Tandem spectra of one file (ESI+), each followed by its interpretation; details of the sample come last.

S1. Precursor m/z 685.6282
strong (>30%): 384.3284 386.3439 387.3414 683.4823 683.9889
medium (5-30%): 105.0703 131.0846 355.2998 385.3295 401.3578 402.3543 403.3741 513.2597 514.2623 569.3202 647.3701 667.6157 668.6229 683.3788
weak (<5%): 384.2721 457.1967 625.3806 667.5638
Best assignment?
Losses from the precursor: H2O to 667.6157. Small ions: 105.0703 C8H9+. No formula scored well. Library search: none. Eluted at 11.1 min.

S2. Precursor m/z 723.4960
strong (>30%): 148.9982 [C2H7NaO4P+] 597.4868 723.4960 [C39H73NaO8P+ precursor]
medium (5-30%): 167.0085 [C2H9NaO5P+] 263.2368 [C18H31O+] 467.2559 551.5065 552.5150 573.4871 575.5051 [C37H67O4+ (loss of C2H6NaO4P)] 576.5118 [C37H68O4+•] 577.5178 595.4728 598.4904 599.5027 [C37H68NaO4+ (loss of C2H5O4P)] 601.5219 602.5278 721.4839
weak (<5%): 95.0866 123.1179 183.0412 574.4952 596.4810
What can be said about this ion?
Ion C39H73NaO8P+, likely [M+Na]+ of C39H73O8P; structure open. This scan alone may not settle the call. Eluted at 10.6 min.
Candidates for C39H73O8P [M+Na]+, with the chance of each: 0.12 1-palmitoyl-2-linoleoyl-glycero-3-phosphoethanol, CCCCCC=CCC=CCCCCCCCC(=O)OC(COC(=O)CCCCCCCCCCCCCCC)COP(=O)(O)OCC | 0.08 CCCCC=CCC=CCCCCCCCC(=O)OC(COC(=O)CCCCCCCCCCCCCCCC)COP(=O)(O)OCC | 0.07 CCCCCC=CCC=CCCCCCCCC(=O)OC(COC(=O)C(C)CCCCCCCCCCCCC)COP(=O)(O)OCC | 0.06 CCCC=CCC=CCCCCCCCC(=O)OC(COC(=O)CCCCCCCCCCCCCCCCC)COP(=O)(O)OCC | 0.67 none of these

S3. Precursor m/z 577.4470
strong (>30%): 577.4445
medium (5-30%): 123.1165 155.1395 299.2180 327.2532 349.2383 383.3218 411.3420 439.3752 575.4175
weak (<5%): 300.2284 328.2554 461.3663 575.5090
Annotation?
Best ion formula, uncertain: C33H62NaO6+. This scan alone may not settle the call. Eluted at 11.8 min.

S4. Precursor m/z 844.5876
strong (>30%): 844.5836 [C47H84NNaO8P+ precursor]
weak (<5%): 117.0918 [C6H13O2+] 175.1314 233.1786 270.9073 389.2484 [C27H33O2+] 447.2998 [C25H45NaO3P+] 448.2946 [C24H44NNaO3P+] 505.3362 563.3852 575.5046 [C37H67O4+] 621.4273 679.4669 715.6708 737.4880 795.5511
What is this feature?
Best ion formula, uncertain: C47H84NNaO8P+. This ion alone may not settle the call. Eluted at 10.6 min.

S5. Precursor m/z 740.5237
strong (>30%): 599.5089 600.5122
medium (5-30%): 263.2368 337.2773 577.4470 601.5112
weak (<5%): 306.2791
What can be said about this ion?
The ion is C41H75NO8P+. Eluted at 11.8 min.

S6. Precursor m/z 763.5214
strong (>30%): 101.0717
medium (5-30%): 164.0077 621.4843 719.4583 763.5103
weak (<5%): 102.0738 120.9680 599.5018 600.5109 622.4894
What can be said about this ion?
Best ion formula, uncertain: C42H77NaO8P+. This ion alone may not settle the call. Eluted at 11.9 min.

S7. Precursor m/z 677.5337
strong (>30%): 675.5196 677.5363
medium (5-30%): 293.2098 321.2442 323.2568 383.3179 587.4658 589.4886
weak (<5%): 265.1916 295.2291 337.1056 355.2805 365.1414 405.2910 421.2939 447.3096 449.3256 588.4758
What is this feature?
Best ion formula, uncertain: C39H74NaO7+. Eluted at 11.7 min.

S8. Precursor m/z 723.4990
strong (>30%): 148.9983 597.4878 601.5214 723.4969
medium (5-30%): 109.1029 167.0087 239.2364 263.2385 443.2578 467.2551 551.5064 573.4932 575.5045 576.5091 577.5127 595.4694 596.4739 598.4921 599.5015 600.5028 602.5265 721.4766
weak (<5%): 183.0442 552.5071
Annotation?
The ion is C41H72O8P+. This scan alone may not settle the call. Eluted at 11.1 min.

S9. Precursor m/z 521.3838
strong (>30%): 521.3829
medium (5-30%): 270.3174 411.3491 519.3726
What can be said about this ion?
Best ion formula, uncertain: C29H54NaO6+. This scan alone may not settle the call. Eluted at 10.9 min.

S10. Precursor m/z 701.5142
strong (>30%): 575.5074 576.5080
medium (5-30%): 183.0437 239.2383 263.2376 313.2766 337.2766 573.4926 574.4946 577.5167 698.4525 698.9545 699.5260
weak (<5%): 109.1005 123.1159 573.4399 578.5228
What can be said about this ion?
Best ion formula, uncertain: C39H74O8P+. This scan alone may not settle the call. Eluted at 11.2 min.

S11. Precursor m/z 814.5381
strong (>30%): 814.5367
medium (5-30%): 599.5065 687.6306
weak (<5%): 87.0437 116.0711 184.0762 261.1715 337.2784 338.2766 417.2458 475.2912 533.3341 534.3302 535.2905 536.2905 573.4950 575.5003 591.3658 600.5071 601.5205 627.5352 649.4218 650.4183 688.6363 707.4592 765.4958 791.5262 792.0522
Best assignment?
The ion is C47H77NO8P+. This scan alone may not settle the call. Eluted at 10.6 min.

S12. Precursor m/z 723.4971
strong (>30%): 148.9980 [C2H7NaO4P+] 597.4871 723.4946 [C39H73NaO8P+ precursor]
medium (5-30%): 150.0022 167.0087 [C2H9NaO5P+] 467.2577 468.2574 573.4948 575.5049 [C37H67O4+ (loss of C2H6NaO4P)] 576.5052 577.5196 [C37H69O4+ (loss of C2H4NaO4P)] 595.4725 598.4913 599.5093 601.5199 721.4793
weak (<5%): 443.2538 596.4893 597.4327
Best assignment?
[M+Na]+ of C39H73O8P; a weak lead is CCCCCC=CCC=CCCCCCCCC(=O)OCC(COP(=O)(O)OCC)OC(=O)CCCCCCCCCCCCCCC or something close to it. Likely class: Glycerophospholipids. Eluted at 11.6 min.
Candidates for C39H73O8P [M+Na]+, with the chance of each: 0.30 1-palmitoyl-2-linoleoyl-glycero-3-phosphoethanol, CCCCCC=CCC=CCCCCCCCC(=O)OC(COC(=O)CCCCCCCCCCCCCCC)COP(=O)(O)OCC | 0.20 CCCCCC=CCC=CCCCCCCCC(=O)OCC(COP(=O)(O)OCC)OC(=O)CCCCCCCCCCCCCCC | 0.04 CCCCCC=CCC=CCCCCCCCC(=O)OC(COC(=O)C(C)CCCCCCCCCCCCC)COP(=O)(O)OCC | 0.46 none of these

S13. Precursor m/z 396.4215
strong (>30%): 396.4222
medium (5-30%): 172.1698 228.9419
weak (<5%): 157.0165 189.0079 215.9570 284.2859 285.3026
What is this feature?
The ion is C26H54NO+. This scan alone may not settle the call. Eluted at 10.9 min.

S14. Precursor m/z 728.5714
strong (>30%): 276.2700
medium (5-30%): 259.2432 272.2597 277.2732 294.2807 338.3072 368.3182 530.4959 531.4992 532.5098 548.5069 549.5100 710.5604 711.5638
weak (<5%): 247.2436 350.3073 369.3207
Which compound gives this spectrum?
Best ion formula, uncertain: C41H78NO9+. This scan alone may not settle the call. Eluted at 10.2 min.

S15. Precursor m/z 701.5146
strong (>30%): 573.4897 [C37H65O4+ (loss of C2H9O4P)] 575.5062 576.5096
medium (5-30%): 109.1014 [C8H13+] 183.0414 [C5H12O5P+] 239.2385 263.2383 313.2741 [C19H37O3+] 574.4930 577.5153
What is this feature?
The ion is C39H74O8P+. Likely class: Glycerophospholipids. Eluted at 10.6 min.

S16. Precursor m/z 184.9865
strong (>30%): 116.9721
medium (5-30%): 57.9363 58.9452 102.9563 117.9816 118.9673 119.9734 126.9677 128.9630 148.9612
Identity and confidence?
Likely inorganic or metal-containing ion. Eluted at 11.4 min.

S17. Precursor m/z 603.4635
strong (>30%): 603.4618 [C35H64NaO6+ precursor]
medium (5-30%): 299.2217 [C17H31O4+] 321.2024 [C17H30NaO4+] 409.3326 [C25H45O4+ (loss of C10H19NaO2)] 493.4259 [C31H57O4+ (loss of C4H7NaO2)] 515.4111 [C33H55O4+ (loss of C2H9NaO2)]
weak (<5%): 95.0845 [C7H11+] 155.1462 431.3182 432.3187 494.4356 516.4142 601.4730 601.5336
Best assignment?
Best ion formula, uncertain: C35H64NaO6+. Eluted at 11.9 min.

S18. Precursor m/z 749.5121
strong (>30%): 148.9979 [C2H7NaO4P+] 195.0031 [C3H9NaO6P+] 623.5064 749.5107 [C41H75NaO8P+ precursor]
medium (5-30%): 81.0709 167.0139 184.0725 [C9H12O4+•] 465.2387 [C23H39NaO6P+] 467.2594 471.2857 575.4996 [C35H68NaO4+ (loss of C6H7O4P)] 576.5123 [C37H68O4+•] 577.5225 579.5341 599.5029 601.5189 602.5262 603.5312 [C37H72NaO4+ (loss of C4H3O4P)] 605.5532 621.4850 622.4959 624.5086 625.5114 627.5344 [C39H72NaO4+ (loss of C2H3O4P)] 746.4869 746.8455 747.4946 747.8056
Which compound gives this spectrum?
Ion C41H75NaO8P+, likely [M+Na]+ of C41H75O8P; structure open. Eluted at 10.4 min.
Candidates for C41H75O8P [M+Na]+, with the chance of each: 0.30 CCCCCC=CCC=CCCCCCCCC(=O)OC(COC(=O)CCCCCCCC=CCCCCCCCC)COP(=O)(O)OCC | 0.17 CCC=CCC=CCC=CCCCCCCCCCC(=O)OC(COC(=O)CCCCCCCCCCCCCCC)COP(=O)(O)OCC | 0.53 none of these

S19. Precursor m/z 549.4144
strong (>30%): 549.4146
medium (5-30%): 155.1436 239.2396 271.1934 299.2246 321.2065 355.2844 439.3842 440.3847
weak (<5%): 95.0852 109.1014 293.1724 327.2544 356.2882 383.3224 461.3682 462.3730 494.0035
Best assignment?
The ion is C31H58NaO6+. This scan alone may not settle the call. Eluted at 11.3 min.

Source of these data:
Source given for the study: food metagenome
Mass spectrometer: maXis
Material: food and beverage
Extract: ethanol
Method: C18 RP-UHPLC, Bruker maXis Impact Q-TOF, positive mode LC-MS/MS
Data set: Global Foodomics dataset 3500
MassIVE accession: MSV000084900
